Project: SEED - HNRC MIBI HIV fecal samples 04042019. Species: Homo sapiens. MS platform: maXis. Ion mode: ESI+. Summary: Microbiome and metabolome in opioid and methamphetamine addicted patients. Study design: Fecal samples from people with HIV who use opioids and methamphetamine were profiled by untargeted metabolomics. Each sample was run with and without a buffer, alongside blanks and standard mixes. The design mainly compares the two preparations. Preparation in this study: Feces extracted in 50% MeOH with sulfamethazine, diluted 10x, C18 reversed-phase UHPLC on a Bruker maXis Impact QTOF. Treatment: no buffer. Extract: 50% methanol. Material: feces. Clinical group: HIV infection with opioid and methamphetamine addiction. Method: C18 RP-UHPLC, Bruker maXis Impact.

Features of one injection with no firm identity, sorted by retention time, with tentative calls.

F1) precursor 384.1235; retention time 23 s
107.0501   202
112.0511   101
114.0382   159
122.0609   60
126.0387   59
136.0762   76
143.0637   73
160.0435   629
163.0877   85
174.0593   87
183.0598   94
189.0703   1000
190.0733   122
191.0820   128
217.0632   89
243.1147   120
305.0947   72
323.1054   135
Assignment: [M+H]+ of C16H21N3O6S; a weak lead is amoxicilloic acid, CC1(C)SC(C(NC(=O)C(N)c2ccc(O)cc2)C(=O)O)NC1C(=O)O or something close to it. Estimated probability 0.59.
Assigned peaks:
  107.0501 C7H7O+
  112.0511 C4H6N3O+
  114.0382 C5H8NS+
  122.0609 C7H8NO+
  136.0762 C8H10NO+
  143.0637 C6H11N2S+
  160.0435 C6H10NO2S+
  163.0877 C9H11N2O+
  174.0593 C7H12NO2S+
  191.0820 C10H11N2O2+
  305.0947 C15H17N2O3S+ (loss of CH5NO3)
  323.1054 C15H19N2O4S+ (loss of CH3NO2)
Structure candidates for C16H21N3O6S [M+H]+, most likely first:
  amoxicilloic acid, CC1(C)SC(C(NC(=O)C(N)c2ccc(O)cc2)C(=O)O)NC1C(=O)O 59%
  not listed 41%

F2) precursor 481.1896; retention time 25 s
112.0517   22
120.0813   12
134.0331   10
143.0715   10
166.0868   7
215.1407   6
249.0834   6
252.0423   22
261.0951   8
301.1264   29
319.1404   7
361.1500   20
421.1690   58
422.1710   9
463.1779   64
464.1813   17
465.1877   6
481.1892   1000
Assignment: Losses from the precursor: H2O to 463.1779, C2H4O2 to 421.1690, C6H10O5 to 319.1404, C6H12O6 to 301.1264. No confident formula. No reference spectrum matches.

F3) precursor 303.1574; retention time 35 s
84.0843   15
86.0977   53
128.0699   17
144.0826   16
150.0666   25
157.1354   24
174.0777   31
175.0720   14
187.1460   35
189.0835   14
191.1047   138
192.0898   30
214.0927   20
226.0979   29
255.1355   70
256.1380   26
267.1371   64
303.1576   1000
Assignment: Likely formula C14H18N6O2 ([M+H]+, ion C14H19N6O2+). A better scan would help confirm this. Estimated probability 0.81.
Assigned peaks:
  86.0977 C5H12N+
  128.0699 C6H10NO2+
  144.0826 C10H10N+
  150.0666 C7H8N3O+
  174.0777 C8H8N5+
  175.0720 C7H7N6+
  191.1047 C8H11N6+
  226.0979 C13H12N3O+ (loss of CH7N3O)
  255.1355 C13H15N6+ (loss of CH4O2)
  267.1371 C14H15N6+ (loss of 2 H2O)
  303.1576 C14H19N6O2+ precursor
Structure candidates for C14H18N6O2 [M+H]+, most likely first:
  Nc1nc(NC2CC2)c2ncn(C=C3CC3(CO)CO)c2n1 25%
  C=CCNc1nc(N)nc2c1ncn2C=C1CC1(CO)CO 4%
  not listed 71%

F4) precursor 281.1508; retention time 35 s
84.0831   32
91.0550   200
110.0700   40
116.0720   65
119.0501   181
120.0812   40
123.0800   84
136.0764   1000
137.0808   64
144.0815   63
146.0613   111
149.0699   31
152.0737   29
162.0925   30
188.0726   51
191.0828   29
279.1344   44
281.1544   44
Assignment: [M+H]+ of C14H20N2O4; a weak lead is Tyrosyl-Valine, CC(C)C(NC(=O)C(N)Cc1ccc(O)cc1)C(=O)O or something close to it. Class: Carboxylic acids and derivatives. Estimated probability 0.51.
Assigned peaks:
  91.0550 C7H7+
  116.0720 C5H10NO2+
  119.0501 C8H7O+
  120.0812 C8H10N+
  123.0800 C8H11O+
  136.0764 C8H10NO+
  144.0815 C10H10N+
  146.0613 C9H8NO+
  188.0726 C11H10NO2+ (loss of C3H11NO2)
Structure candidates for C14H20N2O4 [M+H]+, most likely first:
  Tyrosyl-Valine, CC(C)C(NC(=O)C(N)Cc1ccc(O)cc1)C(=O)O 51%
  Val-Tyr, CC(C)C(N)C(=O)NC(Cc1ccc(O)cc1)C(=O)O 4%
  not listed 45%

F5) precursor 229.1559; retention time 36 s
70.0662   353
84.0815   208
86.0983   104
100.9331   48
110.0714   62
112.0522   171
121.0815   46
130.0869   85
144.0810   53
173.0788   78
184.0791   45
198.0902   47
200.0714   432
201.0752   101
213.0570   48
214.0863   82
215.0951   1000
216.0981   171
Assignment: Best ion formula, uncertain: C11H21N2O3+. A better scan would help confirm this. Much of the strong signal is not assigned to this ion.

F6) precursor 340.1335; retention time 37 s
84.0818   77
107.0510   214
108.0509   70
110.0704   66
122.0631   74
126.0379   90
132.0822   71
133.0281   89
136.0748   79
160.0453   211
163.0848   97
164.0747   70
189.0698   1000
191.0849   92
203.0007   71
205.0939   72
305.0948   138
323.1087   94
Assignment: Tentatively CC1(C)SC(CNC(=O)C(N)c2ccc(O)cc2)NC1C(=O)O (C15H21N3O4S, [M+H]+). Estimated probability 0.58.
Assigned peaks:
  84.0818 C5H10N+
  110.0704 C5H8N3+
  122.0631 C4H12NOS+
  126.0379 C6H8NS+
  132.0822 C9H10N+
  133.0281 C8H5O2+
  136.0748 C8H10NO+
  164.0747 C6H14NO2S+
  189.0698 C7H13N2O2S+
  191.0849 C7H15N2O2S+
  305.0948 C15H17N2O3S+ (loss of H2O + NH3)
  323.1087 C15H19N2O4S+ (loss of NH3)
Structure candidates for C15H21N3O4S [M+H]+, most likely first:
  CC1(C)SC(CNC(=O)C(N)c2ccc(O)cc2)NC1C(=O)O 58%
  not listed 42%

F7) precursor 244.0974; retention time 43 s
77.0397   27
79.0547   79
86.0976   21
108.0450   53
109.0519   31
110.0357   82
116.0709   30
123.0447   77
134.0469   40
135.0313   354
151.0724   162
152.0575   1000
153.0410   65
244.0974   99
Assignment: Best ion formula, uncertain: C14H14NO3+. A better scan would help confirm this. Much of the strong signal is not assigned to this ion.

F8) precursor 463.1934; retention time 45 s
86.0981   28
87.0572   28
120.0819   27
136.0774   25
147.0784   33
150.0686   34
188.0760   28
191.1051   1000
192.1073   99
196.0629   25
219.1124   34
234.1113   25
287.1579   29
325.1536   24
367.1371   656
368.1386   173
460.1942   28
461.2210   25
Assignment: [M+H]+ of C20H26N6O7; a weak lead is O=C(O)C1OC(Nc2nc(NC3CC3)c3ncn(C4C=CC(CO)C4)c3n2)C(O)C(O)C1O or something close to it. Estimated probability 0.51.
Structure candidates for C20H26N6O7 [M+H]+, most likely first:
  O=C(O)C1OC(Nc2nc(NC3CC3)c3ncn(C4C=CC(CO)C4)c3n2)C(O)C(O)C1O 41%
  abacavir 5'-glucuronide, Nc1nc(NC2CC2)c2ncn(C3C=CC(COC4OC(C(=O)O)C(O)C(O)C4O)C3)c2n1 24%
  not listed 35%

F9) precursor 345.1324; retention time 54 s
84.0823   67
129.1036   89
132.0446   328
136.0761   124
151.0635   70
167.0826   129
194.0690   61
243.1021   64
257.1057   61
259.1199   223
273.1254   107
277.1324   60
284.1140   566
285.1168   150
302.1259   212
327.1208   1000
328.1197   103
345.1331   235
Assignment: Losses from the precursor: H2O to 327.1208, HNCO to 302.1259. Fragments with one fitting formula: 84.0823 C5H10N+. Formula candidates: C18H18N4NaO2+ (score 0.15, explains 96%). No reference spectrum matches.

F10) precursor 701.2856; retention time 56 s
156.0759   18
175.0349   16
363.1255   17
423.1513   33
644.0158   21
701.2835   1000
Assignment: Likely formula C27H50O19 ([M+Na]+, ion C27H50NaO19+). Another ion of the same compound would help confirm this. Estimated probability 0.79.

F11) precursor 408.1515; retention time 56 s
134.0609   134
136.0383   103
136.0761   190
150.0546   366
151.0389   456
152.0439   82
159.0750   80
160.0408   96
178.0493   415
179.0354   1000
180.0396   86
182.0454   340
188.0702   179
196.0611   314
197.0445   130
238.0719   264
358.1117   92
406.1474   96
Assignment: Likely formula C16H25NO11 ([M+H]+, ion C16H26NO11+). Class: Organooxygen compounds. Estimated probability 0.87.
Assigned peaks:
  134.0609 C8H8NO+
  136.0383 C7H6NO2+
  136.0761 C8H10NO+
  150.0546 C8H8NO2+
  151.0389 C8H7O3+
  160.0408 C9H6NO2+
  178.0493 C9H8NO3+
  179.0354 C9H7O4+
  182.0454 C8H8NO4+
  188.0702 C11H10NO2+
  196.0611 C9H10NO4+
  197.0445 C9H9O5+
  358.1117 C15H20NO9+ (loss of CH6O2)
Structure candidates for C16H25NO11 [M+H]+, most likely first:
  COC1(C(=O)O)CC(O)C(NC(C)=O)C(C(OC(C)=O)C(O)COC(C)=O)O1 (in silico) 8%
  COC1(C(=O)O)CC(OC(C)=O)C(NC(C)=O)C(C(O)C(O)COC(C)=O)O1 4%
  not listed 88%

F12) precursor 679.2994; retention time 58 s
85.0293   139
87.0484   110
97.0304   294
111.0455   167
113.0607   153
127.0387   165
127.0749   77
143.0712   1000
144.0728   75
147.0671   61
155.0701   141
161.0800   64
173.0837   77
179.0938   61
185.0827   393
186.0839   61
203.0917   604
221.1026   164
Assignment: Likely formula C27H50O19 ([M+H]+, ion C27H51O19+). Estimated probability 0.83.
Assigned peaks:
  85.0293 C4H5O2+
  97.0304 C5H5O2+
  111.0455 C6H7O2+
  113.0607 C6H9O2+
  127.0387 C6H7O3+
  127.0749 C7H11O2+
  143.0712 C7H11O3+
  147.0671 C6H11O4+
  155.0701 C8H11O3+
  161.0800 C7H13O4+
  179.0938 C7H15O5+
  185.0827 C9H13O4+
  203.0917 C9H15O5+
  221.1026 C9H17O6+

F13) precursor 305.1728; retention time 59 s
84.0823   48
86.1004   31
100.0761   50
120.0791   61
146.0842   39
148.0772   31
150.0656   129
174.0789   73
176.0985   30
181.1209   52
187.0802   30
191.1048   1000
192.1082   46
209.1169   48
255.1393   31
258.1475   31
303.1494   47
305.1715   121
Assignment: Best ion formula, uncertain: C14H21N6O2+. Estimated probability 0.65.
Assigned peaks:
  84.0823 C5H10N+
  100.0761 C5H10NO+
  150.0656 C7H8N3O+
  174.0789 C8H8N5+
  191.1048 C8H11N6+
  305.1715 C14H21N6O2+ precursor
Structure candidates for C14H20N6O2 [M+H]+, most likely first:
  Nc1nc(NC2CC2)c2ncn(C3CC(O)C(CO)C3)c2n1 10%
  Nc1nc(NC2CC2)c2ncn(C3CC(CO)CC3O)c2n1 4%
  not listed 86%

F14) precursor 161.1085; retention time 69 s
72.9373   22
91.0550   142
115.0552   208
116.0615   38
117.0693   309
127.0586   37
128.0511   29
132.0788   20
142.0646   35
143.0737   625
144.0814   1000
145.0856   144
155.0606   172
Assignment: [M+H]+ of C10H12N2, probably Tryptamine, NCCc1c[nH]c2ccccc12. Estimated probability 0.83.
Assigned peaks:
  91.0550 C7H7+ (loss of C3H6N2)
  115.0552 C9H7+ (loss of CH6N2)
  117.0693 C9H9+ (loss of CH4N2)
  144.0814 C10H10N+ (loss of NH3)
Structure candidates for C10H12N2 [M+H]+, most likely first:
  Tryptamine, NCCc1c[nH]c2ccccc12 83%
  not listed 17%

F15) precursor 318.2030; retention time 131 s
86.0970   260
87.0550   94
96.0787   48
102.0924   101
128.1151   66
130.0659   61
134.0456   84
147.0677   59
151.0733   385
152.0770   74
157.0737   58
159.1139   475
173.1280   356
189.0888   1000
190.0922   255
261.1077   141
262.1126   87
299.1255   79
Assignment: Likely formula C14H27N3O5 ([M+H]+, ion C14H28N3O5+). A better scan would help confirm this. Estimated probability 0.82.
Assigned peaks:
  86.0970 C5H12N+
  87.0550 C3H7N2O+
  102.0924 C5H12NO+
  130.0659 C9H8N+
  134.0456 C4H8NO4+
  151.0733 C4H11N2O4+
  159.1139 C7H15N2O2+
  173.1280 C8H17N2O2+
  189.0888 C7H13N2O4+

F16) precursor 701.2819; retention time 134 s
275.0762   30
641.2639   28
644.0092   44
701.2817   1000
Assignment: Likely formula C27H50O19 ([M+Na]+, ion C27H50NaO19+). Another ion of the same compound would help confirm this. Estimated probability 0.77.
Assigned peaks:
  641.2639 C25H46NaO17+ (loss of C2H4O2)
  701.2817 C27H50NaO19+ precursor

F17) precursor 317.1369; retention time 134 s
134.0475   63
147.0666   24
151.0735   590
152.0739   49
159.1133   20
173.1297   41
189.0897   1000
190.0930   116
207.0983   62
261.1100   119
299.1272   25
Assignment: No confident formula. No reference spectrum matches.

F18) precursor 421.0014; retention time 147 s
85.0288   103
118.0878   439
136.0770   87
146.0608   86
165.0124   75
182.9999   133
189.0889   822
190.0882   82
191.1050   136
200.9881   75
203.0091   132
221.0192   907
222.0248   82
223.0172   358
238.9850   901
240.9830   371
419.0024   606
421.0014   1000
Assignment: Fragments with one fitting formula: 118.0878 C5H12NO2+. No confident formula. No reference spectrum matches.

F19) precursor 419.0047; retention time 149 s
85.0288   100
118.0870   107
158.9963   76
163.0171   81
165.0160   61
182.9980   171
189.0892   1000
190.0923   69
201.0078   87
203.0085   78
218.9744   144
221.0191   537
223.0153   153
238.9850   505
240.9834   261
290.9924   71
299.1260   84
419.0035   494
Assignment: [M+Na]+ of C12H19Cl3O8; probably Sucralose, OCC1OC(OC2(CCl)OC(CCl)C(O)C2O)C(O)C(O)C1Cl or a near isomer. Estimated probability 0.76.
Assigned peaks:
  85.0288 C4H5O2+
  203.0085 C6H9ClNaO4+
  238.9850 C6H10Cl2NaO4+
  240.9834 C11H7Cl2O2+
  419.0035 C12H19Cl3NaO8+ precursor
Structure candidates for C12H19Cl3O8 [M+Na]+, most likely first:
  OCC1OC(CCl)(OC2OC(CCl)C(Cl)C(O)C2O)C(O)C1O 11%
  Sucralose, OCC1OC(OC2(CCl)OC(CCl)C(O)C2O)C(O)C(O)C1Cl 9%
  OCC1(OC2OC(CCl)C(Cl)C(O)C2O)OC(CCl)C(O)C1O 8%
  OC1C(CCl)OC(OC2(CCl)OC(CCl)C(O)C2O)C(O)C1O 3%
  not listed 69%

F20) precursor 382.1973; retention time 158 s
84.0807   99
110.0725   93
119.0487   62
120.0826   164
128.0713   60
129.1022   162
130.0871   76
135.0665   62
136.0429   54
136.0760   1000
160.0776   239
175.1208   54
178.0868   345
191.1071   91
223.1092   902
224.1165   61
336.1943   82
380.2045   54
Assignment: Likely formula C18H27N3O6 ([M+H]+, ion C18H28N3O6+). Estimated probability 0.96.
Assigned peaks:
  84.0807 C5H10N+
  110.0725 C5H8N3+
  119.0487 C8H7O+
  120.0826 C8H10N+
  128.0713 C6H10NO2+
  129.1022 C6H13N2O+
  130.0871 C6H12NO2+
  135.0665 C5H11O4+
  136.0760 C8H10NO+
  160.0776 C10H10NO+
  178.0868 C10H12NO2+
  191.1071 C12H15O2+
  223.1092 C11H15N2O3+
  336.1943 C17H26N3O4+ (loss of CH2O2)
Structure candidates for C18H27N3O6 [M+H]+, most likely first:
  Ser-Tyr-Leu, CC(C)CC(NC(=O)C(Cc1ccc(O)cc1)NC(=O)C(N)CO)C(=O)O 8%
  Ser-Tyr-Ile, CCC(C)C(NC(=O)C(Cc1ccc(O)cc1)NC(=O)C(N)CO)C(=O)O 7%
  Tyr-Ser-Leu, CC(C)CC(NC(=O)C(CO)NC(=O)C(N)Cc1ccc(O)cc1)C(=O)O 3%
  not listed 82%

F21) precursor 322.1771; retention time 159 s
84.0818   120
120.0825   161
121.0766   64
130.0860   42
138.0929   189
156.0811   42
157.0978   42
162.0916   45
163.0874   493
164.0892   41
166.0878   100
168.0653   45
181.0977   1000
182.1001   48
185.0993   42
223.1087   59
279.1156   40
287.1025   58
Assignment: Best ion formula, uncertain: C16H24N3O4+. A better scan would help confirm this. Estimated probability 0.73.
Assigned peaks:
  84.0818 C5H10N+
  120.0825 C8H10N+
  121.0766 C7H9N2+
  130.0860 C6H12NO2+
  138.0929 C8H12NO+
  156.0811 C11H10N+
  157.0978 C7H13N2O2+
  162.0916 C10H12NO+
  163.0874 C9H11N2O+
  166.0878 C9H12NO2+
  168.0653 C8H10NO3+
  181.0977 C9H13N2O2+
  223.1087 C11H15N2O3+ (loss of C5H9NO)

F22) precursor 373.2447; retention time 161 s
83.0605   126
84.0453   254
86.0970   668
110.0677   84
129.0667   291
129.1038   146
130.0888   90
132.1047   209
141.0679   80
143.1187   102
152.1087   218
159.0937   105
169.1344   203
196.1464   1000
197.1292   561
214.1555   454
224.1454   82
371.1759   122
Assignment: [M+H]+ of C17H32N4O5; a weak lead is Gln-Leu-Ile, CCC(C)C(NC(=O)C(CC(C)C)NC(=O)C(N)CCC(N)=O)C(=O)O or something close to it. Estimated probability 0.52.
Assigned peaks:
  83.0605 C4H7N2+
  84.0453 C4H6NO+
  86.0970 C5H12N+
  129.0667 C5H9N2O2+
  129.1038 C6H13N2O+
  141.0679 C6H9N2O2+
  143.1187 C7H15N2O+
  152.1087 C9H14NO+
  159.0937 C10H11N2+
  169.1344 C9H17N2O+
  197.1292 C10H17N2O2+
  214.1555 C10H20N3O2+
  224.1454 C16H18N+
Structure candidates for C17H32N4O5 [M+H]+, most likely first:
  Gln-Ile-Leu, CCC(C)C(NC(=O)C(N)CCC(N)=O)C(=O)NC(CC(C)C)C(=O)O 13%
  Gln-Leu-Leu, CC(C)CC(NC(=O)C(CC(C)C)NC(=O)C(N)CCC(N)=O)C(=O)O 12%
  Gln-Leu-Ile, CCC(C)C(NC(=O)C(CC(C)C)NC(=O)C(N)CCC(N)=O)C(=O)O 8%
  Gln-Ile-Ile, CCC(C)C(NC(=O)C(NC(=O)C(N)CCC(N)=O)C(C)CC)C(=O)O 6%
  not listed 61%

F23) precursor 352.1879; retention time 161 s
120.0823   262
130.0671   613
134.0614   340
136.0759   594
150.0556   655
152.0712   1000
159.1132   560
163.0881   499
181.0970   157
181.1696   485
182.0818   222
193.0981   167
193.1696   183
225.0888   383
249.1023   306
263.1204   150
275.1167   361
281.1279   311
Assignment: [M+H]+ of C17H25N3O5; a weak lead is Ser-Val-Phe, CC(C)C(NC(=O)C(N)CO)C(=O)NC(Cc1ccccc1)C(=O)O or something close to it. Estimated probability 0.50.
Assigned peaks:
  120.0823 C8H10N+
  130.0671 C9H8N+
  134.0614 C8H8NO+
  136.0759 C8H10NO+
  150.0556 C8H8NO2+
  152.0712 C8H10NO2+
  159.1132 C7H15N2O2+
  163.0881 C9H11N2O+
  181.0970 C9H13N2O2+
  181.1696 C11H21N2+
  182.0818 C9H12NO3+
  193.0981 C10H13N2O2+
  193.1696 C12H21N2+
  225.0888 C10H13N2O4+
  249.1023 C16H13N2O+
  263.1204 C17H15N2O+ (loss of H11NO4)
  281.1279 C17H17N2O2+ (loss of H9NO3)
Structure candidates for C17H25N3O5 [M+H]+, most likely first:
  Val-Ser-Phe, CC(C)C(N)C(=O)NC(CO)C(=O)NC(Cc1ccccc1)C(=O)O 15%
  Ser-Val-Phe, CC(C)C(NC(=O)C(N)CO)C(=O)NC(Cc1ccccc1)C(=O)O 6%
  not listed 79%

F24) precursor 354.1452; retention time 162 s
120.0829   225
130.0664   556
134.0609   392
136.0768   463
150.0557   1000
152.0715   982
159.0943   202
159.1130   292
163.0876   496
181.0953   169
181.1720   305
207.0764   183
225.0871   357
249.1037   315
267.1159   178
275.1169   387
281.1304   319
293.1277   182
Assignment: Likely formula C19H19N3O4 ([M+H]+, ion C19H20N3O4+). Estimated probability 0.85.
Assigned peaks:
  120.0829 C8H10N+
  130.0664 C9H8N+
  134.0609 C8H8NO+
  136.0768 C8H10NO+
  150.0557 C8H8NO2+
  152.0715 C8H10NO2+
  163.0876 C9H11N2O+
  207.0764 C10H11N2O3+
  225.0871 C10H13N2O4+
  249.1037 C16H13N2O+
  267.1159 C16H15N2O2+ (loss of C3H5NO2)
  275.1169 C18H15N2O+ (loss of CH5NO3)
  281.1304 C17H17N2O2+ (loss of C2H3NO2)
  293.1277 C18H17N2O2+ (loss of CH3NO2)
Structure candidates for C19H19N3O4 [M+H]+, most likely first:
  Cc1ncc(CO)c(C2NC(C(=O)O)Cc3c2[nH]c2ccccc32)c1O 46%
  Cc1ncc(CO)c(C=NC(Cc2c[nH]c3ccccc23)C(=O)O)c1O 9%
  O=C(O)C1=CC(=CC=NC(Cc2c[nH]c3ccccc23)C(=O)O)CCN1 3%
  not listed 42%

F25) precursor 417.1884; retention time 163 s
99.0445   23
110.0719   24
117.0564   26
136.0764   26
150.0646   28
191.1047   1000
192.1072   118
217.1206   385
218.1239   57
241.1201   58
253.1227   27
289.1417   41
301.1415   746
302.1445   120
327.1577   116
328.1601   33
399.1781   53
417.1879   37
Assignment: Formula candidates: C19H33N2O4S2+ (score 0.08, explains 98%). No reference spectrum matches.
